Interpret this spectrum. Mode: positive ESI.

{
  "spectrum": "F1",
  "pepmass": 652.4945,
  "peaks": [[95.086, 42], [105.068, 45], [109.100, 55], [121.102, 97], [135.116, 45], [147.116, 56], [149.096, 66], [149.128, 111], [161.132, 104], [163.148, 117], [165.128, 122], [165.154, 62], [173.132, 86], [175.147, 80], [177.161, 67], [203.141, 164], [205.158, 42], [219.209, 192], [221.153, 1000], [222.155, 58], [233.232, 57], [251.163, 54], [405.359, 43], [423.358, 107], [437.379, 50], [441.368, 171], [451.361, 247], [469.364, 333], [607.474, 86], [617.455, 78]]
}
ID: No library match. No confident formula. Low-mass fragments fit 149.128 C6H17N2O2+, 149.096 C10H13O+, 147.116 C11H15+, 109.100 C8H13+. Observed at 1016 s.

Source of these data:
Source: Euphorbia acanthothamnos
Mass spectrometer: maXis
Preparation in this study: Frozen whole plants ground, extracted with ethyl acetate then acetonitrile under sonication, redissolved at 10 mg/ml in methanol/acetonitrile 3:7 with ammonium formate; qTOF maXis II, ESI positive, reverse phase C18.
Extract: ethyl acetate then acetonitrile
Setting: botanical garden greenhouse
Method: LC-MS/MS reverse phase C18, ESI positive, qTOF maXis II
Material: whole plant, pooled specimens
Title: Metabolomic profiles of 43 Euphorbia species
